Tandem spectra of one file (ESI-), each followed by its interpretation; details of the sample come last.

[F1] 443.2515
strong (>30%): 59.0138 [C2H3O2-] 98.0249 [C4H4NO2-] 116.0718 [C5H10NO2-] 130.0875 [C6H12NO2-] 408.2143 [C20H30N3O6- loss of H2O + NH3] 443.2498 [C20H35N4O7- (precursor)]
medium (5-30%): 57.0346 [C3H5O-] 71.0139 [C3H3O2-] 96.0092 [C4H2NO2-] 99.0453 [C5H7O2-] 113.0355 [C4H5N2O2-] 127.0514 [C5H7N2O2-] 128.0356 [C5H6NO3-] 145.0620 [C5H9N2O3-] 149.0604 [C9H9O2-] 197.1295 [C10H17N2O2-] 241.1192 [C11H17N2O4-] 425.2407 [C20H33N4O6- loss of H2O]
Interpretation: Best ion formula, uncertain: C20H35N4O7-. Estimated probability 0.61. CE 27.5.

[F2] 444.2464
strong (>30%): 145.0620 [C5H9N2O3-] 444.2472 [C19H34N5O7- (precursor)]
medium (5-30%): 73.0408 [C2H5N2O-] 74.0247 [C2H4NO2-] 84.0455 [C4H6NO-] 103.0514 [C3H7N2O2-] 127.0515 [C5H7N2O2-] 128.0355 [C5H6NO3-] 129.1035 [C6H13N2O-] 167.0169 194.1189 [C11H16NO2-] 196.1456 [C10H18N3O-] 214.1561 [C10H20N3O2-] 237.0930 [C16H13O2-] 295.2140 313.2246 [C15H29N4O3-] 370.2458 [C17H32N5O4- loss of C2H2O3] 414.2364 [C18H32N5O6- loss of CH2O]
Interpretation: Best ion formula, uncertain: C19H34N5O7-. Estimated probability 0.77. CE 27.5.

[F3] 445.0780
strong (>30%): 269.0457 [C15H9O5-]
medium (5-30%): 59.0139 [C2H3O2-] 71.0138 [C3H3O2-] 113.0246 [C5H5O3-] 197.0613 [C13H9O2-] 270.0493 445.0767 [C21H17O11- (precursor)]
weak (<5%): 75.0087 [C2H3O3-] 85.0294 89.0247 96.0096 99.0087 169.0663 171.0453 [C11H7O2-] 213.0559 225.0555 241.0509 268.0378
Interpretation: [M-H]- of C21H18O11; probably apigenin-7-O-glucuronide, O=C(O)C1OC(Oc2cc(O)c3c(=O)cc(-c4ccc(O)cc4)oc3c2)C(O)C(O)C1O or a near isomer. Class: Flavonoids. Estimated probability 0.80. CE 27.5.
Possible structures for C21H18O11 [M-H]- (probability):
  5,7,2'-Trihydroxyflavone 7-glucuronide, O=C(O)C1OC(Oc2cc(O)c3c(=O)cc(-c4ccccc4O)oc3c2)C(O)C(O)C1O: 20%
  apigenin-7-O-glucuronide, O=C(O)C1OC(Oc2cc(O)c3c(=O)cc(-c4ccc(O)cc4)oc3c2)C(O)C(O)C1O: 13%
  O=C(O)C1OC(Oc2cc(O)c3c(=O)c(-c4ccc(O)cc4)coc3c2)C(O)C(O)C1O: 3%
  not listed: 64%

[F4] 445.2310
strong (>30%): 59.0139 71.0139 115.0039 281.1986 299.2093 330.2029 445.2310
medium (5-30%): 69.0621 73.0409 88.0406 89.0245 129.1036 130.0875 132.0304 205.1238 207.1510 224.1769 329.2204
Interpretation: By mass alone: 130.0875 C6H12NO2-, 129.1036 C6H13N2O-, 115.0039 C4H3O4-, 89.0245 C3H5O3-, 88.0406 C3H6NO2-, 73.0409 C2H5N2O-, 71.0139 C3H3O2-, 59.0139 C2H3O2-. Possible markers: 89.0245 (lactate). CE 27.5.

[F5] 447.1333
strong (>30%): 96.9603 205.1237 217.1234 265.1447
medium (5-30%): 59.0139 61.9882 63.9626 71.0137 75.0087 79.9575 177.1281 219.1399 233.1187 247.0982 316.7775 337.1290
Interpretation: By mass alone: 75.0087 C2H3O3-, 71.0137 C3H3O2-, 59.0139 C2H3O2-. Candidate ion formulas, none certain: C19H27O10S- (score 0.35, explains 85%). CE 27.5.

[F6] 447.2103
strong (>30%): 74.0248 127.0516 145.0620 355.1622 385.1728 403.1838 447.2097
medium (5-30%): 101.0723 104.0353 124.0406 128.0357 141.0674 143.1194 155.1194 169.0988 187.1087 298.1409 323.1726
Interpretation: By mass alone: 169.0988 C8H13N2O2-, 155.1194 C8H15N2O-, 145.0620 C5H9N2O3-, 143.1194 C7H15N2O-, 141.0674 C6H9N2O2-, 128.0357 C5H6NO3-, 127.0516 C5H7N2O2-, 124.0406 C6H6NO2-, 104.0353 C3H6NO3-, 101.0723 C4H9N2O-, 74.0248 C2H4NO2-. Possible markers: 74.0248 (glycinate). Candidate ion formulas, none certain: C18H31N4O9- (score 0.49, explains 100%). CE 27.5.

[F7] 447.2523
strong (>30%): 279.2332 [C18H31O2-]
medium (5-30%): 78.9591 [O3P-] 280.2367
weak (<5%): 110.9854 [CH4O4P-] 152.9962 167.0118 185.0219 208.9763 225.0070 447.2536 [C22H40O7P- (precursor)]
Interpretation: [M-H]- of C22H41O7P; a weak lead is CCCCCC=CCC=CCCCCCCCC(=O)OCC(O)COP(=O)(O)OC or something close to it. Class: Glycerophospholipids. Estimated probability 0.55. CE 27.5.
Possible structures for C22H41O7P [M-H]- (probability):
  CCCCCC=CCC=CCCCCCCCC(=O)OCC(O)COP(=O)(O)OC: 55%
  CCCCCC=CCC=CCCCCCCCC(=O)OC(CO)COP(=O)(O)OC (in silico): 6%
  not listed: 39%

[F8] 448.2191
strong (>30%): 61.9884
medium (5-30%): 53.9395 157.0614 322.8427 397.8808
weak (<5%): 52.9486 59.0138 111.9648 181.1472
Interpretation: Candidate ion formulas, none certain: C20H34NO10- (score 0.63, explains 50%). CE 27.5.
